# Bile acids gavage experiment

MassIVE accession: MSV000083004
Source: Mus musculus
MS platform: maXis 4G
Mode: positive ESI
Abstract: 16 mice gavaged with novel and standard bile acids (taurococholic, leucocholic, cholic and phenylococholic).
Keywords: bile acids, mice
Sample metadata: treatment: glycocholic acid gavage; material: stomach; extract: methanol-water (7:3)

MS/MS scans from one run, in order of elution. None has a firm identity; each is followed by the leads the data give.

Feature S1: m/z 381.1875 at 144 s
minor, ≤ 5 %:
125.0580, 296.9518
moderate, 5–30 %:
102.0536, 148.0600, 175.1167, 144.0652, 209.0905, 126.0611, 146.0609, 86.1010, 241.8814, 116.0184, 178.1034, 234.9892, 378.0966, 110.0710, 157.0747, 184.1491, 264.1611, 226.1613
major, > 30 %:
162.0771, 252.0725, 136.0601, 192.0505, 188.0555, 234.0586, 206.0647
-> Small ions: 144.0652 C6H10NO3+, 110.0710 C5H8N3+. No confident formula. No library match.

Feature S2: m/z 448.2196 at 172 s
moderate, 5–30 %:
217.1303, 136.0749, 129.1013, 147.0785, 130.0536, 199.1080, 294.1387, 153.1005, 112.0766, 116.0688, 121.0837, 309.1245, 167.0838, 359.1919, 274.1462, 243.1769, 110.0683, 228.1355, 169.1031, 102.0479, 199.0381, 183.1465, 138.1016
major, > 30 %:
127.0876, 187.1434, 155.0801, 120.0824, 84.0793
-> Small ions: 127.0876 C6H11N2O+, 112.0766 C6H10NO+. No confident formula. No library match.

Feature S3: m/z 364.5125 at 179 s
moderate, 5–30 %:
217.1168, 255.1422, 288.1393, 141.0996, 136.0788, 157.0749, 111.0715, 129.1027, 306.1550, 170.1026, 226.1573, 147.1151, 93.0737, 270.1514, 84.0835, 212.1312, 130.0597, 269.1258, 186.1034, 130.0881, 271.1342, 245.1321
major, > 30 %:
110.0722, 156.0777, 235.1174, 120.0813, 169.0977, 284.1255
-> Small ions: 129.1027 C6H13N2O+, 120.0813 C8H10N+. Commonly read as 120.0813 (phenylalanine immonium), though other structures fit. No confident formula. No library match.

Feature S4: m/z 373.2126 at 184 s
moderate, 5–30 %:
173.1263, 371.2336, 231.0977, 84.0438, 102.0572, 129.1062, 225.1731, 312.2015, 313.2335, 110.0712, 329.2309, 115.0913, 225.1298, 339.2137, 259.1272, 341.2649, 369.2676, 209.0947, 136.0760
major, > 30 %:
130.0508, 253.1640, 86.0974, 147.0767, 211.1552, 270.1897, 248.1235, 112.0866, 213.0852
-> Small ions: 147.0767 C5H11N2O3+, 136.0760 C8H10NO+, 130.0508 C5H8NO3+, 112.0866 C5H10N3+, 110.0712 C5H8N3+, 86.0974 C5H12N+, 84.0438 C4H6NO+. Commonly read as 110.0712 (histidine immonium), 86.0974 (leucine or isoleucine immonium), 84.0438 (glutamate or glutamine fragment), though other structures fit. No confident formula. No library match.

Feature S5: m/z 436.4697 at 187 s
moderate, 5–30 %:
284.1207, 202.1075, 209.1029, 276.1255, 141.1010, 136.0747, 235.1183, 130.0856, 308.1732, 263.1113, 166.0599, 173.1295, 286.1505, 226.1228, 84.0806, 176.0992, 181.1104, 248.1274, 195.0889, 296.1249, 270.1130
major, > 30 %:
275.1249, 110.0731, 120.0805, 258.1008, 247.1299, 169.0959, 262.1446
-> Small ions: 120.0805 C8H10N+, 84.0806 C5H10N+. Commonly read as 120.0805 (phenylalanine immonium), though other structures fit. No confident formula. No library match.

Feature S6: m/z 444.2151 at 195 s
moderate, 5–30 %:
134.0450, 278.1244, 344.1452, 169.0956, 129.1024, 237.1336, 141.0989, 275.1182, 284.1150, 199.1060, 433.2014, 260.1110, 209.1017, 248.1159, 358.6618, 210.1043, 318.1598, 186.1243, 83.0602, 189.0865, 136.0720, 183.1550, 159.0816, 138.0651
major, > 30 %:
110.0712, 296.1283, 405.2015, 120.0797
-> Small ions: 110.0712 C5H8N3+, 83.0602 C4H7N2+. Commonly read as 110.0712 (histidine immonium), though other structures fit. No confident formula. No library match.

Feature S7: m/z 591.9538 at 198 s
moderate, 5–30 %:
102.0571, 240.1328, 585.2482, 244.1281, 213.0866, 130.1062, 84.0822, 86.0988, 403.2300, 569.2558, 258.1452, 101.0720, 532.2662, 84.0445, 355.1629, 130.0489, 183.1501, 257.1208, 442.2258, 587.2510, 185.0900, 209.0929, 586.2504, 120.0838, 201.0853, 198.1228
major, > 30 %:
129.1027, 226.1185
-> Small ions: 129.1027 C6H13N2O+, 101.0720 C4H9N2O+, 84.0445 C4H6NO+. No confident formula. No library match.

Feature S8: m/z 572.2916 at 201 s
moderate, 5–30 %:
247.1268, 441.1971 [C19H29N4O8+], 129.1010, 84.0830, 215.1005 [C7H13N5O3+•], 228.1037, 86.0979, 201.1237 [C9H17N2O3+], 227.0597, 110.0735, 185.1696, 243.1452 [C10H19N4O3+], 185.0938, 226.1220 [C15H16NO+], 240.1311 [C6H18N5O5+], 202.0869 [C12H12NO2+], 101.0705 [C4H9N2O+], 187.1086 [C8H15N2O3+], 327.1611, 244.1267 [C5H18N5O6+], 278.1635, 104.0550, 346.2004, 235.1093 [C12H15N2O3+]
major, > 30 %:
227.1017, 572.2912 [precursor], 199.1064 [C7H13N5O2+•], 326.1681 [C10H24N5O7+]
-> Tentative composition C25H42N5O10+. A better scan would help confirm this.
